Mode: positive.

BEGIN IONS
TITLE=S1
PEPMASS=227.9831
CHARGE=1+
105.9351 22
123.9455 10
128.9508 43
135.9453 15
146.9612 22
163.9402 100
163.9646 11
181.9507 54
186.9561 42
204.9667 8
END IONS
Reads as inorganic or metal-containing ion. tR 358 s.

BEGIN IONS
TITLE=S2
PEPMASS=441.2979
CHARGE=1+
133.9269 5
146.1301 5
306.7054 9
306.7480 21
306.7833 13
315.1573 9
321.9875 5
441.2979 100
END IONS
Best ion formula, uncertain: C26H42NaO4+. This scan alone may not settle the call. tR 360 s.

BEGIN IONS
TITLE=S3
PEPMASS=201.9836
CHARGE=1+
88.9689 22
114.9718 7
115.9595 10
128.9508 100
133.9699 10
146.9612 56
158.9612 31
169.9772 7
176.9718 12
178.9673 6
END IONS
Reads as inorganic or metal-containing ion. tR 350 s.

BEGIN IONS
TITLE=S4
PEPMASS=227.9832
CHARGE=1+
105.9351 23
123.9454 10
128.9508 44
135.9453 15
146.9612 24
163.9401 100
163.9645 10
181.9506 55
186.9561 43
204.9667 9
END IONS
Reads as inorganic or metal-containing ion. tR 353 s.

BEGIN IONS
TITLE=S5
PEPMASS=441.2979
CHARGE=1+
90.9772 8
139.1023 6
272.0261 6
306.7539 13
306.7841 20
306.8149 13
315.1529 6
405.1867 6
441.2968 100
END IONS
Best ion formula, uncertain: C26H42NaO4+. This scan alone may not settle the call. tR 371 s.

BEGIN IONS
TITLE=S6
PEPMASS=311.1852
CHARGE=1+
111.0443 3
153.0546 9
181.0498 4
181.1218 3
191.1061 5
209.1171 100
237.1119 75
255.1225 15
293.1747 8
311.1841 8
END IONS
Best ion formula, uncertain: C17H27O5+. tR 369 s.
Annotated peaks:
- 153.0546 C8H9O3+
- 181.0498 C9H9O4+
- 191.1061 C12H15O2+
- 209.1171 C12H17O3+
- 237.1119 C13H17O4+ loss of C4H10O
- 255.1225 C13H19O5+ loss of C4H8
- 293.1747 C17H25O4+ loss of H2O
- 311.1841 C17H27O5+ precursor

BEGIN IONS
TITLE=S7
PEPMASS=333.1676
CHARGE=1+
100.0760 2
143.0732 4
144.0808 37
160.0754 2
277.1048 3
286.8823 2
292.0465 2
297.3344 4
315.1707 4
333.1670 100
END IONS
Best ion formula, uncertain: C17H26NaO5+. This ion alone may not settle the call. tR 370 s.

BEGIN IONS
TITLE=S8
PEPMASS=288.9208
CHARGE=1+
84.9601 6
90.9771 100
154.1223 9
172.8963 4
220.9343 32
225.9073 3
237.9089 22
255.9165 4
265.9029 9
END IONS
Reads as inorganic or metal-containing ion. tR 349 s.

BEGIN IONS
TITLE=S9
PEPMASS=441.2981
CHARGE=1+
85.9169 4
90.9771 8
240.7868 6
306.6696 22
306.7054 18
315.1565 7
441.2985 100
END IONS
Best ion formula, uncertain: C26H42NaO4+. This scan alone may not settle the call. tR 366 s.

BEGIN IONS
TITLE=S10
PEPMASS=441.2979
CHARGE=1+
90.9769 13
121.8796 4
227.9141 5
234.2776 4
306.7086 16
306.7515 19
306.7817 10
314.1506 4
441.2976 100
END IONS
Best ion formula, uncertain: C26H42NaO4+. This scan alone may not settle the call. tR 350 s.

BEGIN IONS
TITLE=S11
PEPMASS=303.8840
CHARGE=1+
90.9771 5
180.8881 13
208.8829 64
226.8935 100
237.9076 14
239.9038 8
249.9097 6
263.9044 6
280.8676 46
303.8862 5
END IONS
Reads as inorganic or metal-containing ion. tR 361 s.

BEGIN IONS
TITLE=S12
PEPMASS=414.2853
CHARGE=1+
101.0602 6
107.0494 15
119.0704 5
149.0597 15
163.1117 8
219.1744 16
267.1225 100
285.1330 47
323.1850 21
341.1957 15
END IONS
Composition C22H40NO6+; not identified further. Some main peaks are unassigned, so the spectrum may be mixed. tR 369 s.

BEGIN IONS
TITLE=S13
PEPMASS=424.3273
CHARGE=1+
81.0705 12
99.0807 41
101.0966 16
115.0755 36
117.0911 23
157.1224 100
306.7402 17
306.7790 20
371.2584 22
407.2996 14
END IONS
[M+NH4]+ of C21H42O7; best candidate, uncertain: C=CCOCC(C)OCC(C)OCC(C)OCC(C)OCC(C)OCC(C)O. tR 366 s.
Chance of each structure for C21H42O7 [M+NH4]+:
- C=CCOCC(C)OCC(C)OCC(C)OCC(C)OCC(C)OCC(C)O: 60%
- not listed: 40%
Annotated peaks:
- 81.0705 C6H9+
- 99.0807 C6H11O+
- 101.0966 C6H13O+
- 115.0755 C6H11O2+
- 117.0911 C6H13O2+
- 157.1224 C9H17O2+
- 407.2996 C21H43O7+ loss of NH3

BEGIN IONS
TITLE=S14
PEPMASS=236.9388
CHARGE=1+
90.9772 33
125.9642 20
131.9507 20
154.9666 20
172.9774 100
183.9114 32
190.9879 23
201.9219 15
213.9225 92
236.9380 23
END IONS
Reads as inorganic or metal-containing ion. tR 357 s.

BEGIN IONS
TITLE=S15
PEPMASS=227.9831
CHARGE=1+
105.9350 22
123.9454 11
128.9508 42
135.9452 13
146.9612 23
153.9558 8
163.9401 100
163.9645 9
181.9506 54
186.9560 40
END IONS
Reads as inorganic or metal-containing ion. tR 348 s.

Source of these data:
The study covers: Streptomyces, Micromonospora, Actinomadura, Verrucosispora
Instrument: Q Exactive
Preparation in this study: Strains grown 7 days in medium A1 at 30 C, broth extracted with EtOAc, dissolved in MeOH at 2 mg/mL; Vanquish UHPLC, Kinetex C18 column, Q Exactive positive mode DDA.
Time: 7 days
Strain: PTE-085
Method: Q Exactive, C18, positive mode
Extract: ethyl acetate
Material: bacterial culture crude extract
Medium: medium A1
Data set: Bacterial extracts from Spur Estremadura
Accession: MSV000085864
